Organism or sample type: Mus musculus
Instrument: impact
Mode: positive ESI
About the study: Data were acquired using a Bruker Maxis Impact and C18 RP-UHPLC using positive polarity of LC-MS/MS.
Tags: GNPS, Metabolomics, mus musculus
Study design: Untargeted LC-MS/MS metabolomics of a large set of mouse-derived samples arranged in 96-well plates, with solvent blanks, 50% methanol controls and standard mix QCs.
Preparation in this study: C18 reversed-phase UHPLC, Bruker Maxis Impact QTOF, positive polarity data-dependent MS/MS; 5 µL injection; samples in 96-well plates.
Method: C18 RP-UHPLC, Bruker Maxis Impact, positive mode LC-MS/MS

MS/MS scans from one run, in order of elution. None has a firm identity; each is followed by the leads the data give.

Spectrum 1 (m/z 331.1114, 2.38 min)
103.0541 (7.0) [C8H7+], 107.0487 (10.6) [C7H7O+], 120.0806 (100.0) [C8H10N+], 121.0838 (9.8), 123.0440 (2.6), 136.0753 (10.9) [C8H10NO+], 147.0424 (2.7), 165.0544 (6.1) [C9H9O3+], 182.0803 (2.8), 247.0846 (2.7)
Annotation: Likely formula C17H18N2O3S ([M+H]+, ion C17H19N2O3S+).

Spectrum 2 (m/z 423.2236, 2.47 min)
84.0447 (17.6) [C4H6NO+], 84.0807 (23.4) [C5H10N+], 129.1017 (95.8) [C6H13N2O+], 130.0497 (37.8) [C5H8NO3+], 136.0755 (100.0) [C8H10NO+], 147.0769 (13.4) [C5H11N2O3+], 169.0964 (28.8) [C8H13N2O2+], 200.1397 (12.6) [C9H18N3O2+], 239.1480 (12.4) [C10H23O6+], 240.1337 (25.8) [C11H18N3O3+]
Annotation: Likely formula C20H30N4O6 ([M+H]+, ion C20H31N4O6+). A better scan would help confirm this.

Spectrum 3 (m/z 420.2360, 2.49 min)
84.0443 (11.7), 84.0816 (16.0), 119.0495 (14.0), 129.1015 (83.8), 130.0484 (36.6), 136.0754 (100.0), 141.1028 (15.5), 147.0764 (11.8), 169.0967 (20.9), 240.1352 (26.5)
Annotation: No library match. Formula: undetermined. By mass alone: 141.1028 C7H13N2O+, 84.0816 C5H10N+, 84.0443 C4H6NO+. Commonly read as 84.0816 (lysine or pipecolate immonium), though other structures fit.
